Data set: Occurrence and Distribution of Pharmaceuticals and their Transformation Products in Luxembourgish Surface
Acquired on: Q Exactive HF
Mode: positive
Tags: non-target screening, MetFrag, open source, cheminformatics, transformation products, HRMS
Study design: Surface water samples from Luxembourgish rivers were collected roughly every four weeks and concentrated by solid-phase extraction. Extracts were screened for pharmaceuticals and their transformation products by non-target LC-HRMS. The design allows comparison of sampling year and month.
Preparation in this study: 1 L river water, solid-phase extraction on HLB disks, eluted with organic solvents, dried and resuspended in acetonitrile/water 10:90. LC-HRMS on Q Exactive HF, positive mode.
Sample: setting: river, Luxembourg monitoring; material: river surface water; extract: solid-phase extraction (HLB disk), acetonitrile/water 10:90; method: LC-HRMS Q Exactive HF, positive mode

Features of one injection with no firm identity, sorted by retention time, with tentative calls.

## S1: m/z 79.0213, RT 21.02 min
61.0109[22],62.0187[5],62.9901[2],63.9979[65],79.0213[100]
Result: Best structure, with high confidence: Dimethyl sulfoxide, C[S+](C)[O-] (C2H6OS, [M+H]+).
Peak formulas, by exact mass: 79.0213 C2H7OS+ (precursor); 61.0109 C2H5S+ loss of H2O
Possible structures for C2H6OS [M+H]+ (probability): Dimethyl sulfoxide, C[S+](C)[O-] (90%); none of these (10%)

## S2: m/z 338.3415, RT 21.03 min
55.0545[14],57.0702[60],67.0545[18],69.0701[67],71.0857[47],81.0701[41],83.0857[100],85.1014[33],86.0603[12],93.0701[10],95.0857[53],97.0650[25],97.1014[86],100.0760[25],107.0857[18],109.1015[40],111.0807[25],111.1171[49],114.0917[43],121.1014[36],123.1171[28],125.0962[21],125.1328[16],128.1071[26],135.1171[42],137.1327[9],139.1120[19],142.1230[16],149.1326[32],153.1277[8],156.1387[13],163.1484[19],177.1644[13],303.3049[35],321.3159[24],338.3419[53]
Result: Ion C22H44NO+, likely [M+H]+ of C22H43NO; structure open. Class: Fatty Acyls.
Peak formulas, by exact mass: 338.3419 C22H44NO+ (precursor); 321.3159 C22H41O+ loss of NH3; 303.3049 C22H39+ loss of H2O + NH3; 177.1644 C13H21+; 163.1484 C12H19+; 156.1387 C9H18NO+; 153.1277 C10H17O+; 149.1326 C11H17+; 142.1230 C8H16NO+; 139.1120 C9H15O+; 137.1327 C10H17+; 135.1171 C10H15+; 128.1071 C7H14NO+; 125.1328 C9H17+; 125.0962 C8H13O+; 123.1171 C9H15+; 121.1014 C9H13+; 114.0917 C6H12NO+; 111.1171 C8H15+; 111.0807 C7H11O+; 109.1015 C8H13+; 107.0857 C8H11+; 100.0760 C5H10NO+; 97.1014 C7H13+; 97.0650 C6H9O+; 95.0857 C7H11+; 93.0701 C7H9+; 86.0603 C4H8NO+; 85.1014 C6H13+; 83.0857 C6H11+; 81.0701 C6H9+; 71.0857 C5H11+; 69.0701 C5H9+; 67.0545 C5H7+; 57.0702 C4H9+; 55.0545 C4H7+

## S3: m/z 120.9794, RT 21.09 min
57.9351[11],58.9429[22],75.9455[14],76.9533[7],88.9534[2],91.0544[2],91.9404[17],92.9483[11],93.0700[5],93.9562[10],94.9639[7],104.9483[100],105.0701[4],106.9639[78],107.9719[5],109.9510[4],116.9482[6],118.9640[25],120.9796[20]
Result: Reads as inorganic or metal-containing ion.

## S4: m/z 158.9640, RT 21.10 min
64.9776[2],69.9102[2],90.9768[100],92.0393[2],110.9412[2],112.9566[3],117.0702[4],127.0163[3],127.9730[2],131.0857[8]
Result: Reads as inorganic or metal-containing ion.

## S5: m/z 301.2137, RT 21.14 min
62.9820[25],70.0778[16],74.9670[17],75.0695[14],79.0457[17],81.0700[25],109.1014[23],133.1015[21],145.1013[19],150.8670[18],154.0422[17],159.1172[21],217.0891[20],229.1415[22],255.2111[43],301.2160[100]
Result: Ion formula C18H30NaO2+; adduct and structure open. This ion alone may not settle the call.

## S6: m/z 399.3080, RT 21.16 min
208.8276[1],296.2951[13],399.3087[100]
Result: Tentative composition C21H44NaO5+. This ion alone may not settle the call.

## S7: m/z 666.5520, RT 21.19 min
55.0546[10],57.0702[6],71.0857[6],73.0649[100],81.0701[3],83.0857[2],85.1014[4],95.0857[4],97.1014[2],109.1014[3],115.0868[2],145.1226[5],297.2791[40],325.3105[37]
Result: [M+NH4]+ of C36H72O9; a weak lead is CCCCCCCCCCCCCCCC(=O)OCCOCCOCCOCCOCCOCCOCCOCCCCCC or something close to it. A better scan would help confirm this.
Peak formulas, by exact mass: 325.3105 C21H41O2+; 297.2791 C19H37O2+; 145.1226 C8H17O2+; 95.0857 C7H11+; 85.1014 C6H13+; 73.0649 C4H9O+; 71.0857 C5H11+; 57.0702 C4H9+; 55.0546 C4H7+
Possible structures for C36H72O9 [M+NH4]+ (probability): CCCCCCCCCCCCCCCC(=O)OCCOCCOCCOCCOCCOCCOCCOCCCCCC (51%); none of these (49%)

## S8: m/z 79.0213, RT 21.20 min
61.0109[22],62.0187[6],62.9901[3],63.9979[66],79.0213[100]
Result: Best structure, with high confidence: Dimethyl sulfoxide, C[S+](C)[O-] (C2H6OS, [M+H]+).
Peak formulas, by exact mass: 79.0213 C2H7OS+ (precursor); 61.0109 C2H5S+ loss of H2O
Possible structures for C2H6OS [M+H]+ (probability): Dimethyl sulfoxide, C[S+](C)[O-] (90%); none of these (10%)

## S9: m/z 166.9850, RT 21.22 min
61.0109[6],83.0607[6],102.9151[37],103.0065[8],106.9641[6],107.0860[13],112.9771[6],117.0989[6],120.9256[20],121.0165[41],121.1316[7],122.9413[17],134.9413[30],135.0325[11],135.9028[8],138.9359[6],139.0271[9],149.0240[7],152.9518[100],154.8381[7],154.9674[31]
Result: Reads as inorganic or metal-containing ion.

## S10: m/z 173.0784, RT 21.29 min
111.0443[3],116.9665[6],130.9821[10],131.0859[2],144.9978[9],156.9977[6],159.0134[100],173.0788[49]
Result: Tentative composition C6H14NaO4+. This ion alone may not settle the call. Some main peaks are unassigned, so the spectrum may be mixed.

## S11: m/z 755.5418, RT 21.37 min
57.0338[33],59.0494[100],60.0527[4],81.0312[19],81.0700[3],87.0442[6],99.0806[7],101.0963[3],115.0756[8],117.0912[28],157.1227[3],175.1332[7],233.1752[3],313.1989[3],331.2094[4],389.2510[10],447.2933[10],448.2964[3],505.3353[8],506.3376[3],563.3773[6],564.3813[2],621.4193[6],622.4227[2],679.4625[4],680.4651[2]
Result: By mass alone: 117.0912 C6H13O2+, 115.0756 C6H11O2+, 99.0806 C6H11O+, 87.0442 C4H7O2+, 59.0494 C3H7O+, 57.0338 C3H5O+.

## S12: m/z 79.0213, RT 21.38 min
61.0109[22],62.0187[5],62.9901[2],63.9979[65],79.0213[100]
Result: Best structure, with high confidence: Dimethyl sulfoxide, C[S+](C)[O-] (C2H6OS, [M+H]+).
Peak formulas, by exact mass: 79.0213 C2H7OS+ (precursor); 61.0109 C2H5S+ loss of H2O
Possible structures for C2H6OS [M+H]+ (probability): Dimethyl sulfoxide, C[S+](C)[O-] (90%); none of these (10%)

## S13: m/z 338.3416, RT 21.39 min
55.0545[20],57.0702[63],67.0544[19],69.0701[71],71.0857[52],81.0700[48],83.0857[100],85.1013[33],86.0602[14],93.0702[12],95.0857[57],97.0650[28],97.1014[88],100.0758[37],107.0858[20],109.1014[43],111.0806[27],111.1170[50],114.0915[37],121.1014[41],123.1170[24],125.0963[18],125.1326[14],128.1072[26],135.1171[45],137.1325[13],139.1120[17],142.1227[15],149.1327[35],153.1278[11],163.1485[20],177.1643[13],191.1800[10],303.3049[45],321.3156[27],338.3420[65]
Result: Ion C22H44NO+, likely [M+H]+ of C22H43NO; structure open. Class: Fatty Acyls.
Peak formulas, by exact mass: 338.3420 C22H44NO+ (precursor); 321.3156 C22H41O+ loss of NH3; 303.3049 C22H39+ loss of H2O + NH3; 177.1643 C13H21+; 163.1485 C12H19+; 153.1278 C10H17O+; 149.1327 C11H17+; 142.1227 C8H16NO+; 139.1120 C9H15O+; 137.1325 C10H17+; 135.1171 C10H15+; 128.1072 C7H14NO+; 125.1326 C9H17+; 125.0963 C8H13O+; 123.1170 C9H15+; 121.1014 C9H13+; 114.0915 C6H12NO+; 111.1170 C8H15+; 111.0806 C7H11O+; 109.1014 C8H13+; 107.0858 C8H11+; 100.0758 C5H10NO+; 97.1014 C7H13+; 97.0650 C6H9O+; 95.0857 C7H11+; 93.0702 C7H9+; 86.0602 C4H8NO+; 85.1013 C6H13+; 83.0857 C6H11+; 81.0700 C6H9+; 71.0857 C5H11+; 69.0701 C5H9+; 67.0544 C5H7+; 57.0702 C4H9+; 55.0545 C4H7+

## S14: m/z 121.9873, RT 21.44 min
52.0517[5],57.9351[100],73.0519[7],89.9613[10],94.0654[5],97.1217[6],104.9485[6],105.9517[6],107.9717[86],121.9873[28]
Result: Reads as inorganic or metal-containing ion.

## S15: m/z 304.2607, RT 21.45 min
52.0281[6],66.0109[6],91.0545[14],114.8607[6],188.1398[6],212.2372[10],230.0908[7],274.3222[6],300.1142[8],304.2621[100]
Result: Ion formula C18H35NNaO+; adduct and structure open. This ion alone may not settle the call.

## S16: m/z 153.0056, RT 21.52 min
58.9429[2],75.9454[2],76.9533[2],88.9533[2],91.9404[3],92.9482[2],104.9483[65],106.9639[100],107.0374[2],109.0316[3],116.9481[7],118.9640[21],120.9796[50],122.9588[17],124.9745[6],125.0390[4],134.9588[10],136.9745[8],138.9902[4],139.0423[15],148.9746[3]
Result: Reads as inorganic or metal-containing ion.
